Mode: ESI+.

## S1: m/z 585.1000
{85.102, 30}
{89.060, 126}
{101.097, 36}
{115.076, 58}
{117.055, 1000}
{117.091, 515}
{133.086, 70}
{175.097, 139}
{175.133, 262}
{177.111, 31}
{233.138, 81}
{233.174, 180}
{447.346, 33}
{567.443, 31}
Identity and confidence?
Small ions: 133.086 C6H13O3+, 117.091 C6H13O2+, 117.055 C5H9O3+, 115.076 C6H11O2+, 89.060 C4H9O2+. Formula: undetermined. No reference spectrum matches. RT = 566 s

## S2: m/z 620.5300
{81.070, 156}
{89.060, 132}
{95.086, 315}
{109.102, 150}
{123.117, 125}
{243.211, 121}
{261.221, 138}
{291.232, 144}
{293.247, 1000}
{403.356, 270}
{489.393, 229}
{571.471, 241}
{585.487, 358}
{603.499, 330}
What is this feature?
Small ions: 123.117 C9H15+, 109.102 C8H13+, 95.086 C7H11+, 89.060 C4H9O2+, 81.070 C6H9+. Formula: undetermined. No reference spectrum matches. RT = 590 s

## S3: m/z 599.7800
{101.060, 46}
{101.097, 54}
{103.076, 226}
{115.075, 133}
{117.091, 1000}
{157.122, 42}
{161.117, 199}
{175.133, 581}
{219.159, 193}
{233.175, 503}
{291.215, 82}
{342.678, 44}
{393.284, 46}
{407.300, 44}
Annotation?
Small ions: 117.091 C6H13O2+, 115.075 C6H11O2+, 103.076 C5H11O2+, 101.097 C6H13O+. Formula: undetermined. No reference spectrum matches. RT = 594 s

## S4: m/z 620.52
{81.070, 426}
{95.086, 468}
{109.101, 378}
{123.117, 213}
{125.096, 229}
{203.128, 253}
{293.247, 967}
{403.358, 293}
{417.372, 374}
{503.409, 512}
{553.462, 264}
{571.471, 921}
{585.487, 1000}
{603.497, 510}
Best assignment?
Small ions: 125.096 C8H13O+, 123.117 C9H15+, 109.101 C8H13+, 95.086 C7H11+, 81.070 C6H9+. Formula: undetermined. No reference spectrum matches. RT = 597 s

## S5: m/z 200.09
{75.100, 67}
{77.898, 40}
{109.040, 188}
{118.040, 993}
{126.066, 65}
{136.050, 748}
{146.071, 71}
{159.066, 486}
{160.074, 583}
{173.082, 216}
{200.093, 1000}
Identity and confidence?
Small ions: 146.071 C8H8N3+, 126.066 C5H8N3O+, 118.040 C6H4N3+. Formula: undetermined. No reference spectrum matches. RT = 606 s

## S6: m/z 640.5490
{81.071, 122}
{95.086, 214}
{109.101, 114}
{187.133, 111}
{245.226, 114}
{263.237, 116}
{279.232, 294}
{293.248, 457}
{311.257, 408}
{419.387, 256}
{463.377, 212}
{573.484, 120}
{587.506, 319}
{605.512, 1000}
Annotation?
Small ions: 109.101 C8H13+, 95.086 C7H11+, 81.071 C6H9+. Formula: undetermined. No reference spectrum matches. RT = 609 s

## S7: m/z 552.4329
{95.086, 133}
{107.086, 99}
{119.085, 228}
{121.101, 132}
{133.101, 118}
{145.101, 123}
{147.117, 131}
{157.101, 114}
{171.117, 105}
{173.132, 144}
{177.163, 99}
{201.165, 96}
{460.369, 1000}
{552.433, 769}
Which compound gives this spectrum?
Small ions: 173.132 C13H17+, 171.117 C13H15+, 157.101 C12H13+, 147.117 C11H15+, 145.101 C11H13+, 133.101 C10H13+, 121.101 C9H13+, 119.085 C9H11+, 107.086 C8H11+, 95.086 C7H11+. Formula: undetermined. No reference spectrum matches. RT = 617 s

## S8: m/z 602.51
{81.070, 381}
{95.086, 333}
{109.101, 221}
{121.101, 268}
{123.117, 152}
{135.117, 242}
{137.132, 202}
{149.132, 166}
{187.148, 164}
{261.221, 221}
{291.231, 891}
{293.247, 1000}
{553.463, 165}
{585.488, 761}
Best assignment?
Small ions: 149.132 C11H17+, 137.132 C10H17+, 135.117 C10H15+, 123.117 C9H15+, 121.101 C9H13+, 109.101 C8H13+, 95.086 C7H11+, 81.070 C6H9+. Formula: undetermined. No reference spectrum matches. RT = 634 s

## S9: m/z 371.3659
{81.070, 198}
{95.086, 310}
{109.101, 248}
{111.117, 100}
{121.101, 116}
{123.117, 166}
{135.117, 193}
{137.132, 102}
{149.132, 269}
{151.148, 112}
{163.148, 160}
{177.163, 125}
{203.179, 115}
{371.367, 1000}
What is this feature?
Small ions: 163.148 C12H19+, 151.148 C11H19+, 149.132 C11H17+, 137.132 C10H17+, 135.117 C10H15+, 123.117 C9H15+, 121.101 C9H13+, 111.117 C8H15+, 109.101 C8H13+, 95.086 C7H11+, 81.070 C6H9+. Formula: undetermined. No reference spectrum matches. RT = 655 s

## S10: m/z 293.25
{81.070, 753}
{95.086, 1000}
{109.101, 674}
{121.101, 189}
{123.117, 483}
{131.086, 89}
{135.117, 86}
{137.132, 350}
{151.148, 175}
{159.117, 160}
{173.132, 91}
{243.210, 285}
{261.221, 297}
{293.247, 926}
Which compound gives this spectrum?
Small ions: 81.070 C6H9+. Formula: undetermined. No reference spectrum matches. RT = 668 s

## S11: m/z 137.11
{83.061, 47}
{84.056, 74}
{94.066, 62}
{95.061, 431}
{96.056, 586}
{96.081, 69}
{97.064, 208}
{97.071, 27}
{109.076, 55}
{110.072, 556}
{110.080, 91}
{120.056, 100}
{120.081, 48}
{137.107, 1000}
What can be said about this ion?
Formula: undetermined. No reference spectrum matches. RT = 678 s

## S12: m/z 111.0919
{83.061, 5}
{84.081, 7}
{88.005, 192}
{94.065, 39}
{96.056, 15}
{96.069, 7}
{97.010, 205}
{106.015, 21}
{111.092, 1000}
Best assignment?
Small ions: 94.065 C6H8N+. Formula: undetermined. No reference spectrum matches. RT = 682 s

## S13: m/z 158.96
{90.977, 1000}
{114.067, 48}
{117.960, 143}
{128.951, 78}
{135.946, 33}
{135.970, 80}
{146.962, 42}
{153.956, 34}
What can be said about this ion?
Likely inorganic or metal-containing ion. RT = 713 s

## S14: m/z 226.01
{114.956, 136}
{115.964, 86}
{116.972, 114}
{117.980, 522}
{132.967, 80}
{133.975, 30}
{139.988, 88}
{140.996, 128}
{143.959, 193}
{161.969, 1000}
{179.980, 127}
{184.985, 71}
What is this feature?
Likely inorganic or metal-containing ion. RT = 718 s

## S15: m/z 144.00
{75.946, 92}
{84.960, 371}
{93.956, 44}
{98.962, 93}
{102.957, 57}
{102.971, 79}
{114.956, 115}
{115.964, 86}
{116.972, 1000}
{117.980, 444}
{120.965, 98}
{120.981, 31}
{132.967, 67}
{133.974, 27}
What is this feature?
Likely inorganic or metal-containing ion. RT = 720 s

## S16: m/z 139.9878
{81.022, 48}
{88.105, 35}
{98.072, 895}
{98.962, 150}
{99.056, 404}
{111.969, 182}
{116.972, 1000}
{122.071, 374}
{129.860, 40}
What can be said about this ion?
Formula: undetermined. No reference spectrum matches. RT = 720 s

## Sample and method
Source: Homo sapiens
Acquired on: Q Exactive
Material: feces
Method: Q Exactive
Data set: AMG SeedGrant
Tags: fecal, American gut, uk gut
Repository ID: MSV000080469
